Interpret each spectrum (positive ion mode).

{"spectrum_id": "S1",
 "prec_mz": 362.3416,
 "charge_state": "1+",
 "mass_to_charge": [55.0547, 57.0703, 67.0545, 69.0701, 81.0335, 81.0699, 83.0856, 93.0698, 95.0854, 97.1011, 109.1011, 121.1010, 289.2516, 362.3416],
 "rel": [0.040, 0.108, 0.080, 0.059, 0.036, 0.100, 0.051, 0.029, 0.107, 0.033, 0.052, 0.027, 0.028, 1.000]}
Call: Ion C24H44NO+, likely [M+H]+ of C24H43NO; structure open. Likely class: Fatty Acyls. Confidence 0.94. It comes off at 8.7 min.
Annotated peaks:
- 55.0547 C4H7+
- 57.0703 C4H9+
- 67.0545 C5H7+
- 69.0701 C5H9+
- 81.0335 C5H5O+
- 81.0699 C6H9+
- 83.0856 C6H11+
- 93.0698 C7H9+
- 95.0854 C7H11+
- 97.1011 C7H13+
- 109.1011 C8H13+
- 121.1010 C9H13+
- 289.2516 C20H33O+ (loss of C4H11N)
- 362.3416 C24H44NO+ precursor

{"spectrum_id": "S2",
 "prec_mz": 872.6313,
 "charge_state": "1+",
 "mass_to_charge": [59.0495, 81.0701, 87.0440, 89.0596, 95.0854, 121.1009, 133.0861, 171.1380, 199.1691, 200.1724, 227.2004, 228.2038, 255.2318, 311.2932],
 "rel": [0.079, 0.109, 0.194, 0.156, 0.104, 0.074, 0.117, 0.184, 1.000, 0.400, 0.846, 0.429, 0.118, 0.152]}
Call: Ion formula probably C44H90NO15+. Confidence 0.56. It comes off at 8.8 min.
Annotated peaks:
- 59.0495 C3H7O+
- 81.0701 C6H9+
- 87.0440 C4H7O2+
- 89.0596 C4H9O2+
- 95.0854 C7H11+
- 121.1009 C9H13+
- 171.1380 C10H19O2+
- 199.1691 C12H23O2+
- 227.2004 C14H27O2+
- 255.2318 C16H31O2+
- 311.2932 C20H39O2+
Possible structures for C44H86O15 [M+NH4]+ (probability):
- CCCCCCCCCCCCCCCCCC(=O)OCCOCCOCCOCCOCCOCCOCCOCCOCCOCCOCCOCCOC(C)=O 0.43
- something else 0.57

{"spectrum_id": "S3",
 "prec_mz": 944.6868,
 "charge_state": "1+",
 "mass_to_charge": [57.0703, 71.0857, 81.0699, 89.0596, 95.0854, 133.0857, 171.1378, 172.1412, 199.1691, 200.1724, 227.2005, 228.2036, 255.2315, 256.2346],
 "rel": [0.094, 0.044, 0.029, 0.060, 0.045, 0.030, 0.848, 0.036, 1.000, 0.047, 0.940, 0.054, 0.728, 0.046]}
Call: Ion C48H98NO16+, likely [M+NH4]+ of C48H94O16; structure open. Likely class: Glycerolipids. Confidence 0.88. It comes off at 8.8 min.
Annotated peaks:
- 57.0703 C4H9+
- 71.0857 C5H11+
- 89.0596 C4H9O2+
- 95.0854 C7H11+
- 171.1378 C10H19O2+
- 199.1691 C12H23O2+
- 227.2005 C14H27O2+
- 255.2315 C16H31O2+
Possible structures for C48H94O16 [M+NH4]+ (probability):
- CCCCCCCCCCCCCC(=O)OCCOCCOCCOCCOCCOCCOCCOCCOCCOCCOCCOCCOCCOC(=O)CCCCCCC (in silico) 0.11
- CCCCCCCCCCCC(=O)OCCOCCOCCOCCOCCOCCOCCOCCOCCOCCOCCOCCOCCOC(=O)CCCCCCCCC (in silico) 0.10
- something else 0.79

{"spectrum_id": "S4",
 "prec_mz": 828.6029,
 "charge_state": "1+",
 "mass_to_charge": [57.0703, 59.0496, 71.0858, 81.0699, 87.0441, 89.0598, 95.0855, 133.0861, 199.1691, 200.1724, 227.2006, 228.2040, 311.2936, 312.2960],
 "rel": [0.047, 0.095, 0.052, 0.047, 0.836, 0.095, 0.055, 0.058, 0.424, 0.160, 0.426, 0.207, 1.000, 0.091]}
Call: [M+NH4]+ of C42H82O14; a weak lead is CCCCCCCCCCCCCCCCCC(=O)OCCOCCOCCOCCOCCOCCOCCOCCOCCOCCOCCOC(C)=O or something close to it. Confidence 0.64. It comes off at 8.8 min.
Annotated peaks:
- 57.0703 C4H9+
- 59.0496 C3H7O+
- 71.0858 C5H11+
- 81.0699 C6H9+
- 87.0441 C4H7O2+
- 89.0598 C4H9O2+
- 95.0855 C7H11+
- 199.1691 C12H23O2+
- 227.2006 C14H27O2+
- 311.2936 C20H39O2+
Possible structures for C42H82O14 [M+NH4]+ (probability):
- CCCCCCCCCCCCCCCCCC(=O)OCCOCCOCCOCCOCCOCCOCCOCCOCCOCCOCCOC(C)=O 0.64
- CCCCCCCCCCCCCCCCCC(=O)OCCOCCOCCOCCOCCOCCOCCOCCOCCOCCOCCC(=O)OC 0.05
- something else 0.31

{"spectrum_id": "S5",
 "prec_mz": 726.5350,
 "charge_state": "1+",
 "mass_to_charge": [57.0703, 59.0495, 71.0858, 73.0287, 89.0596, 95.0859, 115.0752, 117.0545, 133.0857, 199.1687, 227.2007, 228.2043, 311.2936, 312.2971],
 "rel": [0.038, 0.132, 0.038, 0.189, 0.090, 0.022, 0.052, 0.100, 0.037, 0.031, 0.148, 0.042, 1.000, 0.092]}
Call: [M+NH4]+ of C37H72O12; a weak lead is CCCCCCCCCCCCCCCCCC(=O)OCCOCCOCCOCCOCCOCCOCCOCCOCCC(=O)O or something close to it. Confidence 0.58. It comes off at 8.8 min.
Annotated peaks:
- 59.0495 C3H7O+
- 73.0287 C3H5O2+
- 89.0596 C4H9O2+
- 115.0752 C6H11O2+
- 117.0545 C5H9O3+
- 227.2007 C14H27O2+
- 311.2936 C20H39O2+
Possible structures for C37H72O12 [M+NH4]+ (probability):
- CCCCCCCCCCCCCCCCCC(=O)OCCOCCOCCOCCOCCOCCOCCOCCOCCC(=O)O 0.58
- CCCCCCCCCCCCCCCCCC(=O)OCCOCCOCCOCCOCCOCCOCCOCCOCC(=O)OC 0.09
- something else 0.33

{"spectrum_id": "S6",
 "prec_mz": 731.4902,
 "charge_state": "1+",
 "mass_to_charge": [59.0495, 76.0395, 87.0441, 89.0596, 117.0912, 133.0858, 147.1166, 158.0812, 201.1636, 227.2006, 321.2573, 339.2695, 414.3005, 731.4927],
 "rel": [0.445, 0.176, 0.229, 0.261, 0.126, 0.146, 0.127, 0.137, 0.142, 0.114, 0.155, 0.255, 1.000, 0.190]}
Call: Ion formula C37H72NaO12+; adduct and structure open. This ion alone may not settle the call. Confidence 0.95. It comes off at 8.8 min.
Annotated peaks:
- 59.0495 C3H7O+
- 87.0441 C4H7O2+
- 89.0596 C4H9O2+
- 117.0912 C6H13O2+
- 147.1166 C11H15+
- 201.1636 C15H21+
- 227.2006 C14H27O2+
- 321.2573 C24H33+
- 339.2695 C24H35O+
- 731.4927 C37H72NaO12+ precursor

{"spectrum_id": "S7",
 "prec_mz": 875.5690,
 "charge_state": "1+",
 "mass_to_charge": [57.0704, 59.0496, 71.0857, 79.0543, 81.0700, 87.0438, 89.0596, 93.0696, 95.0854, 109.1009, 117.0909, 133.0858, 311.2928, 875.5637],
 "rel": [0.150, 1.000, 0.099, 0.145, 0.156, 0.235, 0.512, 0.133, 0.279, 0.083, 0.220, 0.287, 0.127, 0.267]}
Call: By mass alone: 109.1009 C8H13+, 95.0854 C7H11+, 93.0696 C7H9+, 89.0596 C4H9O2+, 87.0438 C4H7O2+, 81.0700 C6H9+, 79.0543 C6H7+, 71.0857 C5H11+, 59.0496 C3H7O+, 57.0704 C4H9+. No confident formula. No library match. It comes off at 8.8 min.

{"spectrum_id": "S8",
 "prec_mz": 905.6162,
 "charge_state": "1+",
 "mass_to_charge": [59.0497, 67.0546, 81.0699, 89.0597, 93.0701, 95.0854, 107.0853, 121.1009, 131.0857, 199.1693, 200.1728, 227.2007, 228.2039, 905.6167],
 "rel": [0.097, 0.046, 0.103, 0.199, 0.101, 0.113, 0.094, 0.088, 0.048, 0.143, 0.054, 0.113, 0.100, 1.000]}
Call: Ion C46H90NaO15+, likely [M+Na]+ of C46H90O15; structure open. This ion alone may not settle the call. Confidence 0.90. It comes off at 8.8 min.
Annotated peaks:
- 59.0497 C3H7O+
- 67.0546 C5H7+
- 81.0699 C6H9+
- 89.0597 C4H9O2+
- 93.0701 C7H9+
- 95.0854 C7H11+
- 107.0853 C8H11+
- 121.1009 C9H13+
- 131.0857 C10H11+
- 199.1693 C12H23O2+
- 227.2007 C14H27O2+
- 905.6167 C46H90NaO15+ precursor

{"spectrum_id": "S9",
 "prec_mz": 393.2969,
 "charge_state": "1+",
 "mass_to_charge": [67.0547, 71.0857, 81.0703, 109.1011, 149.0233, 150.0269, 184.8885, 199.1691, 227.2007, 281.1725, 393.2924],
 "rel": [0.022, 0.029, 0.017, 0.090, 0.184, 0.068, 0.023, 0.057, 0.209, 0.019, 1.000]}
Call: Tentatively Di(2-ethylhexyl) adipate, CCCCC(CC)COC(=O)CCCCC(=O)OCC(CC)CCCC (C22H42O4, [M+Na]+). Likely class: Fatty Acyls. Confidence 0.50. It comes off at 8.8 min.
Annotated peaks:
- 67.0547 C5H7+
- 71.0857 C5H11+
- 81.0703 C6H9+
- 109.1011 C8H13+
- 199.1691 C12H23O2+ (loss of C10H19NaO2)
- 227.2007 C14H27O2+ (loss of C8H15NaO2)
- 281.1725 C14H26NaO4+ (loss of C8H16)
Possible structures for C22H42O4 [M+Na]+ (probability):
- Di(2-ethylhexyl) adipate, CCCCC(CC)COC(=O)CCCCC(=O)OCC(CC)CCCC 0.50
- Dioctyl adipate, CCCCCCCCOC(=O)CCCCC(=O)OCCCCCCCC 0.13
- bis(6-methylheptyl) hexanedioate, CC(C)CCCCCOC(=O)CCCCC(=O)OCCCCCC(C)C 0.04
- something else 0.33

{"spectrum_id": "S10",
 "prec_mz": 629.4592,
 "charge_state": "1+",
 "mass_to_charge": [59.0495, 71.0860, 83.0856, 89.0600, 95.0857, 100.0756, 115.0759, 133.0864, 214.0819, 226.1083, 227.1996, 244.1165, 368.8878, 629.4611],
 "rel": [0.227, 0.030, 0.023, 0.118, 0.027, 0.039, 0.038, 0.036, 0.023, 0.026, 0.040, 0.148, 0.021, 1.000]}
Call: [M+Na]+ of C33H66O9; a weak lead is CCCCCCCCCCCCCCCCCC(=O)OCCOCCOCCOCCOCCOCCOCCOC or something close to it. Likely class: Fatty Acyls. This ion alone may not settle the call. Confidence 0.56. It comes off at 8.8 min.
Annotated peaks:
- 59.0495 C3H7O+
- 71.0860 C5H11+
- 83.0856 C6H11+
- 95.0857 C7H11+
- 115.0759 C6H11O2+
- 227.1996 C14H27O2+
- 629.4611 C33H66NaO9+ precursor

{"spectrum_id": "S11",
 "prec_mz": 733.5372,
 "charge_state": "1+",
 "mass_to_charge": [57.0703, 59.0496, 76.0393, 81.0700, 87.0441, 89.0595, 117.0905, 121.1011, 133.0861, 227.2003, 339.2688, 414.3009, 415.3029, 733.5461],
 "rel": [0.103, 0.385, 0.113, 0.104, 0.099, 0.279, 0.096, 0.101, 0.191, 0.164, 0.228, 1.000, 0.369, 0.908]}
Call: Ion formula probably C38H78NaO11+. Likely class: Organooxygen compounds. This ion alone may not settle the call. Confidence 0.82. It comes off at 8.9 min.
Annotated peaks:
- 57.0703 C4H9+
- 59.0496 C3H7O+
- 81.0700 C6H9+
- 87.0441 C4H7O2+
- 117.0905 C6H13O2+
- 121.1011 C9H13+
- 227.2003 C14H27O2+
- 339.2688 C24H35O+
- 733.5461 C38H78NaO11+ precursor

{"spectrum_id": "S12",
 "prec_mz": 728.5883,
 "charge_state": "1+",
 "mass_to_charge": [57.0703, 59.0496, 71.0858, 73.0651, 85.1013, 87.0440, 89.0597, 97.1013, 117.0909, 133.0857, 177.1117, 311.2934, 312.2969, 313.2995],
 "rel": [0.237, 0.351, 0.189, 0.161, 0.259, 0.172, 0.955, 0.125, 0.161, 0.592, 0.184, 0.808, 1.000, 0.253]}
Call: Ion formula probably C38H82NO11+. Likely class: Organooxygen compounds. Confidence 0.89. It comes off at 8.9 min.
Annotated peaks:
- 57.0703 C4H9+
- 59.0496 C3H7O+
- 71.0858 C5H11+
- 73.0651 C4H9O+
- 85.1013 C6H13+
- 87.0440 C4H7O2+
- 97.1013 C7H13+
- 117.0909 C6H13O2+
- 311.2934 C20H39O2+

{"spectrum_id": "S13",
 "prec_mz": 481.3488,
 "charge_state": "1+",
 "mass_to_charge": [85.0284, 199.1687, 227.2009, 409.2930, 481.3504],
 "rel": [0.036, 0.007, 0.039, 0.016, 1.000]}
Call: Ion C26H50NaO6+, likely [M+Na]+ of C26H50O6; structure open. This ion alone may not settle the call. Confidence 0.82. It comes off at 8.9 min.
Annotated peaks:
- 85.0284 C4H5O2+
- 199.1687 C12H23O2+
- 227.2009 C14H27O2+
- 481.3504 C26H50NaO6+ precursor

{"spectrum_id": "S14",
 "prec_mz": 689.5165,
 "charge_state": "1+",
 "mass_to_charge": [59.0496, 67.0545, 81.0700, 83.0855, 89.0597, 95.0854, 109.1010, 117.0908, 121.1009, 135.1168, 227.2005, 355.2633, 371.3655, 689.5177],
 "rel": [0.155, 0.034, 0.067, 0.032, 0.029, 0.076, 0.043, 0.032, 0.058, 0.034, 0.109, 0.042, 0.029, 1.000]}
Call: [M+Na]+ of C36H74O10; a weak lead is CCCCCCCCCCCCOCC(C)OCC(C)OCC(C)OCC(C)OCC(C)OCC(C)OCCOCCOCCO or something close to it. Likely class: Organooxygen compounds. This ion alone may not settle the call. Confidence 0.51. It comes off at 8.9 min.
Annotated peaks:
- 59.0496 C3H7O+
- 67.0545 C5H7+
- 81.0700 C6H9+
- 83.0855 C6H11+
- 95.0854 C7H11+
- 109.1010 C8H13+
- 117.0908 C6H13O2+
- 121.1009 C9H13+
- 135.1168 C10H15+
- 227.2005 C14H27O2+
- 355.2633 C24H35O2+
- 689.5177 C36H74NaO10+ precursor

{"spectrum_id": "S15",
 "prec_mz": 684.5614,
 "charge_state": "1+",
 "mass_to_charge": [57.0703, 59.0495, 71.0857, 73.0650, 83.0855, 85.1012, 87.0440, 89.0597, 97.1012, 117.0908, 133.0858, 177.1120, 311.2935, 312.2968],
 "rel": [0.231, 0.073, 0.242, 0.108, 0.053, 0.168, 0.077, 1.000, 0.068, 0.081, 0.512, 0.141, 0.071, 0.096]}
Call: [M+NH4]+ of C36H74O10; a weak lead is CCCCCCCCCCCCCCCCCCOCCOCCOCCOCCOCCOCCOCCOCCOCCO or something close to it. Likely class: Organooxygen compounds. Confidence 0.55. It comes off at 8.9 min.
Annotated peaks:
- 57.0703 C4H9+
- 59.0495 C3H7O+
- 71.0857 C5H11+
- 73.0650 C4H9O+
- 83.0855 C6H11+
- 85.1012 C6H13+
- 87.0440 C4H7O2+
- 97.1012 C7H13+
- 117.0908 C6H13O2+
- 311.2935 C20H39O2+
Possible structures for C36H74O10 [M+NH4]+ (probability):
- CCCCCCCCCCCCCCCCCCOCCOCCOCCOCCOCCOCCOCCOCCOCCO 0.55
- something else 0.45

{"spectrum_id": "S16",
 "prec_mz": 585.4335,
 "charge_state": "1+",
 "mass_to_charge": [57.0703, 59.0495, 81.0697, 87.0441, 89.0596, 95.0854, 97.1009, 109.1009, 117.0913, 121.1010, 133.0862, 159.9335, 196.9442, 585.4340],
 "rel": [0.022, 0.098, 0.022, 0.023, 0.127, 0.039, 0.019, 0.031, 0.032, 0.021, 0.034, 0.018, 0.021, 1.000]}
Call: Ion C31H62NaO8+, likely [M+Na]+ of C31H62O8; structure open. This scan alone may not settle the call. Confidence 0.79. It comes off at 8.9 min.
Annotated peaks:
- 57.0703 C4H9+
- 59.0495 C3H7O+
- 81.0697 C6H9+
- 87.0441 C4H7O2+
- 95.0854 C7H11+
- 97.1009 C7H13+
- 109.1009 C8H13+
- 117.0913 C6H13O2+
- 121.1010 C9H13+
- 585.4340 C31H62NaO8+ precursor
Possible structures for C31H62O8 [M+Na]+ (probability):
- CCCCCCCCCCCC(=O)OCCOCCOCCOCCOCCOCCOCCCCCCC 0.35
- something else 0.65

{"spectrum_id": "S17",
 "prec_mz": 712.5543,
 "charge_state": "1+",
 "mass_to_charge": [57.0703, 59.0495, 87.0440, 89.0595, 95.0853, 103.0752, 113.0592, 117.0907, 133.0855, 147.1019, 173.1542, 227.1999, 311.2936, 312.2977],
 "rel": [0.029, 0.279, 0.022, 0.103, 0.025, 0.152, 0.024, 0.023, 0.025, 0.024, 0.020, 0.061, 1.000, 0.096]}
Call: [M+NH4]+ of C37H74O11; a weak lead is CCCCCCCCCCCCCCCCCC(=O)OCCOCCOCCOCCOCCOCCOCCOCCOCCOC or something close to it. Likely class: Fatty Acyls. Confidence 0.63. It comes off at 8.9 min.
Annotated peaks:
- 59.0495 C3H7O+
- 103.0752 C5H11O2+
- 227.1999 C14H27O2+
- 311.2936 C20H39O2+
Possible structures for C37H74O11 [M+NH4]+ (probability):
- CCCCCCCCCCCCCCCCCC(=O)OCCOCCOCCOCCOCCOCCOCCOCCOCCOC 0.63
- something else 0.37

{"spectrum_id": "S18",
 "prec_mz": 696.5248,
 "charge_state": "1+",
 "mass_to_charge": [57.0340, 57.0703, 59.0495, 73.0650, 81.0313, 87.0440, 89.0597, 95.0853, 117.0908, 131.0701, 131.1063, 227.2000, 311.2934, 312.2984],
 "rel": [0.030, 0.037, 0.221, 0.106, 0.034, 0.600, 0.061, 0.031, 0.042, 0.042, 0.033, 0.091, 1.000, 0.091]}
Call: [M+NH4]+ of C36H70O11; a weak lead is CCCCCCCCCCCCCCCCCC(=O)OCCOCCOCCOCCOCCOCCOCCOCCOC(C)=O or something close to it. Likely class: Fatty Acyls. Confidence 0.51. It comes off at 8.9 min.
Annotated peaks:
- 59.0495 C3H7O+
- 73.0650 C4H9O+
- 87.0440 C4H7O2+
- 89.0597 C4H9O2+
- 117.0908 C6H13O2+
- 131.0701 C6H11O3+
- 227.2000 C14H27O2+
- 311.2934 C20H39O2+
Possible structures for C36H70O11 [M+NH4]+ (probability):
- CCCCCCCCCCCCCCCCCC(=O)OCCOCCOCCOCCOCCOCCOCCOCCOC(C)=O 0.34
- CCCCCCCCCCCCCCCCCC(=O)OCCOCCOCCOCCOCCOCCOCCOCCC(=O)OC 0.27
- something else 0.39

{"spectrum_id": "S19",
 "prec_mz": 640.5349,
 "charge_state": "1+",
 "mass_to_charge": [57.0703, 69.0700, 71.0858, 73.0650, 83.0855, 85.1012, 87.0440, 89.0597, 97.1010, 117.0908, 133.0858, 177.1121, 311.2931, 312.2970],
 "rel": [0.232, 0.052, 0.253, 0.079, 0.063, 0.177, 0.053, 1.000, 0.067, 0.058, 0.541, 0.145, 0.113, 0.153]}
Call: [M+NH4]+ of C34H70O9; a weak lead is CCCCCCCCCCCCCCCCCCOCCOCCOCCOCCOCCOCCOCCOCCO or something close to it. Likely class: Organooxygen compounds. Confidence 0.61. It comes off at 8.9 min.
Annotated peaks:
- 57.0703 C4H9+
- 69.0700 C5H9+
- 71.0858 C5H11+
- 73.0650 C4H9O+
- 83.0855 C6H11+
- 85.1012 C6H13+
- 87.0440 C4H7O2+
- 97.1010 C7H13+
- 117.0908 C6H13O2+
- 311.2931 C20H39O2+
Possible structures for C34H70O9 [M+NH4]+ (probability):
- CCCCCCCCCCCCCCCCCCOCCOCCOCCOCCOCCOCCOCCOCCO 0.61
- something else 0.39

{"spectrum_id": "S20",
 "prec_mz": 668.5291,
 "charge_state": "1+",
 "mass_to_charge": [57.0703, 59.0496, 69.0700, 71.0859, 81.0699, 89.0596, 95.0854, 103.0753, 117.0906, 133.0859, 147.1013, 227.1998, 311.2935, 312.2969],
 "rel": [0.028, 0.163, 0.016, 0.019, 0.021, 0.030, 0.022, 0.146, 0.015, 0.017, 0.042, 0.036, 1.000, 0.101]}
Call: Likely CCCCCCCCCCCCCCCCCC(=O)OCCOCCOCCOCCOCCOCCOCCOCCOC or a close isomer (C35H70O10, [M+NH4]+). Confidence 0.70. It comes off at 8.9 min.
Annotated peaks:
- 59.0496 C3H7O+
- 103.0753 C5H11O2+
- 147.1013 C7H15O3+
- 311.2935 C20H39O2+
Possible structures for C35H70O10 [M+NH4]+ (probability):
- CCCCCCCCCCCCCCCCCC(=O)OCCOCCOCCOCCOCCOCCOCCOCCOC 0.70
- something else 0.30

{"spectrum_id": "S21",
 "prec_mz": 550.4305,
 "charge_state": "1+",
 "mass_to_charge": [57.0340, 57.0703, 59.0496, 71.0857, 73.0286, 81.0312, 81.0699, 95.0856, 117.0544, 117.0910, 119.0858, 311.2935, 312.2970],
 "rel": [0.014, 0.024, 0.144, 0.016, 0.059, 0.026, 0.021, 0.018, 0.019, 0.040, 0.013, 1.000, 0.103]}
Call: Candidate ion formulas, none certain: C29H60NO8+ (score 0.78, explains 85%). If right, neutral C29H56O8, [M+NH4]+. Assuming C29H60NO8+: fragment formulas: 311.2935 C20H39O2+, 73.0286 C3H5O2+, 59.0496 C3H7O+. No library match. It comes off at 8.9 min.

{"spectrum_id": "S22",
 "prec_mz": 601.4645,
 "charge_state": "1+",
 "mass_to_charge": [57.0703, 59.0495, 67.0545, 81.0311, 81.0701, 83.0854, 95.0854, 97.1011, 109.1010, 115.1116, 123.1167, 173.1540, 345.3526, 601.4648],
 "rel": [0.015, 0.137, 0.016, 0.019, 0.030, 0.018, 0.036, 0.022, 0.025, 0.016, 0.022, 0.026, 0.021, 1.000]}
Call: Ion C32H66NaO8+, likely [M+Na]+ of C32H66O8; structure open. This ion alone may not settle the call. Confidence 0.81. It comes off at 8.9 min.
Annotated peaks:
- 57.0703 C4H9+
- 59.0495 C3H7O+
- 67.0545 C5H7+
- 81.0311 C3H6NaO+
- 81.0701 C6H9+
- 83.0854 C6H11+
- 95.0854 C7H11+
- 97.1011 C7H13+
- 109.1010 C8H13+
- 115.1116 C7H15O+
- 123.1167 C9H15+
- 173.1540 C10H21O2+
- 601.4648 C32H66NaO8+ precursor

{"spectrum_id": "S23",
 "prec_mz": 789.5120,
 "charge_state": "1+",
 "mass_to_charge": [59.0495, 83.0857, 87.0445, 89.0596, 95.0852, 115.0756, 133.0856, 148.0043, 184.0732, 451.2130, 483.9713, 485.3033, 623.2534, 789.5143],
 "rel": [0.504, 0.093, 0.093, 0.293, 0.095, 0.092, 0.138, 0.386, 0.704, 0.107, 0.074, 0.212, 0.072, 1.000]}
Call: By mass alone: 115.0756 C6H11O2+, 95.0852 C7H11+, 89.0596 C4H9O2+, 87.0445 C4H7O2+, 83.0857 C6H11+, 59.0495 C3H7O+. No confident formula. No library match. It comes off at 8.9 min.

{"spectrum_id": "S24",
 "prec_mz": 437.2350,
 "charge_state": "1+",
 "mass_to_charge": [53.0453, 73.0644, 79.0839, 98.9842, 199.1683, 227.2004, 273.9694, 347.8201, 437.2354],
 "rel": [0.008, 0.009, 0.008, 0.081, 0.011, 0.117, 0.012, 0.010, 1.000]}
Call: Likely Nonaethylene glycol, OCCOCCOCCOCCOCCOCCOCCOCCOCCO (C18H38O10, [M+Na]+). Likely class: Organooxygen compounds. This ion alone may not settle the call. Confidence 0.77. It comes off at 8.9 min.
Annotated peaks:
- 73.0644 C4H9O+
- 199.1683 C12H23O2+
- 227.2004 C14H27O2+
- 437.2354 C18H38NaO10+ precursor

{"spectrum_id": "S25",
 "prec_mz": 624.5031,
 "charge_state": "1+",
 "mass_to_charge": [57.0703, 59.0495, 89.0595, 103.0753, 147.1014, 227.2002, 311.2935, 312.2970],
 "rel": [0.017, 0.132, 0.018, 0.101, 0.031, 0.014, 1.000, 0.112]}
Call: [M+NH4]+ of C33H66O9; a weak lead is CCCCCCCCCCCCCCCCCC(=O)OCCOCCOCCOCCOCCOCCOCCOC or something close to it. Confidence 0.70. It comes off at 8.9 min.
Annotated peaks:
- 59.0495 C3H7O+
- 103.0753 C5H11O2+
- 311.2935 C20H39O2+
Possible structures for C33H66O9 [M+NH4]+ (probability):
- CCCCCCCCCCCCCCCCCC(=O)OCCOCCOCCOCCOCCOCCOCCOC 0.70
- something else 0.30

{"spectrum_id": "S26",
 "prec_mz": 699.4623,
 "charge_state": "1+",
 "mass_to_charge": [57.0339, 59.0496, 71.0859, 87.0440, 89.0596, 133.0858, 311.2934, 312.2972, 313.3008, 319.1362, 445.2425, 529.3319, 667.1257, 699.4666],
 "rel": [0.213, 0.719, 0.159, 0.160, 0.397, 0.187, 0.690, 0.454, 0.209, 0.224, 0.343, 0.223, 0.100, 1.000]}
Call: By mass alone: 89.0596 C4H9O2+, 87.0440 C4H7O2+, 71.0859 C5H11+, 59.0496 C3H7O+, 57.0339 C3H5O+. No confident formula. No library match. It comes off at 8.9 min.

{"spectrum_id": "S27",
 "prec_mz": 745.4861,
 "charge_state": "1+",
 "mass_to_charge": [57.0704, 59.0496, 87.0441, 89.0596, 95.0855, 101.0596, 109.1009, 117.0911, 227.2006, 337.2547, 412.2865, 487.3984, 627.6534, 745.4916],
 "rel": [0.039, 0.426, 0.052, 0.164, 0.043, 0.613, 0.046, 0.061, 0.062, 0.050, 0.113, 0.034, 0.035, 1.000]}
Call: By mass alone: 117.0911 C6H13O2+, 109.1009 C8H13+, 95.0855 C7H11+, 89.0596 C4H9O2+, 87.0441 C4H7O2+, 59.0496 C3H7O+, 57.0704 C4H9+. No confident formula. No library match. It comes off at 9.0 min.

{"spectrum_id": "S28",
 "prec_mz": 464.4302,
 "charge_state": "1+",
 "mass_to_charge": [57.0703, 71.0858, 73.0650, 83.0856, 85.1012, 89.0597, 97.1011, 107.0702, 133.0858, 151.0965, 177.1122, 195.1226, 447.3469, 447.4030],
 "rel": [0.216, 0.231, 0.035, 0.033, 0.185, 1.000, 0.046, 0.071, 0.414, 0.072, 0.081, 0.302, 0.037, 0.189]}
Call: [M+NH4]+ of C26H54O5; a weak lead is 2-[2-[2-(2-octadecoxyethoxy)ethoxy]ethoxy]ethanol, CCCCCCCCCCCCCCCCCCOCCOCCOCCOCCO or something close to it. Likely class: Organooxygen compounds. Confidence 0.68. It comes off at 9.0 min.
Annotated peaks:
- 57.0703 C4H9+
- 71.0858 C5H11+
- 85.1012 C6H13+
- 97.1011 C7H13+
- 107.0702 C4H11O3+
- 151.0965 C6H15O4+
- 195.1226 C8H19O5+
- 447.4030 C26H55O5+ (loss of NH3)
Possible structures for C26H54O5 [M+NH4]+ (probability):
- 2-[2-[2-(2-octadecoxyethoxy)ethoxy]ethoxy]ethanol, CCCCCCCCCCCCCCCCCCOCCOCCOCCOCCO 0.68
- something else 0.32

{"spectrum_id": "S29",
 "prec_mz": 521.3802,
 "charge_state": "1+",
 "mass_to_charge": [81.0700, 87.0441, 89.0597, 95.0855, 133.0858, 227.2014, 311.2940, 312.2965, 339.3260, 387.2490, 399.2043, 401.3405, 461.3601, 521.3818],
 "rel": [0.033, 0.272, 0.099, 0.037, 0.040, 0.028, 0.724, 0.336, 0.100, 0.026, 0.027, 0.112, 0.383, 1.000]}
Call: Ion C29H54NaO6+, likely [M+Na]+ of C29H54O6; structure open. Confidence 0.88. It comes off at 9.0 min.
Annotated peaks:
- 81.0700 C6H9+
- 87.0441 C4H7O2+
- 95.0855 C7H11+
- 311.2940 C20H39O2+
- 339.3260 C22H43O2+ (loss of C7H11NaO4)
- 461.3601 C27H50NaO4+ (loss of C2H4O2)
- 521.3818 C29H54NaO6+ precursor

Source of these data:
Source: Homo sapiens
MS platform: Q Exactive
Study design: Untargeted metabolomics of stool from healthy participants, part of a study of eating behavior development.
Material: stool
Clinical group: healthy
Method: C18 RP-UHPLC, Q Exactive, positive mode
Extract: ethanol-water (9:1)
Dataset: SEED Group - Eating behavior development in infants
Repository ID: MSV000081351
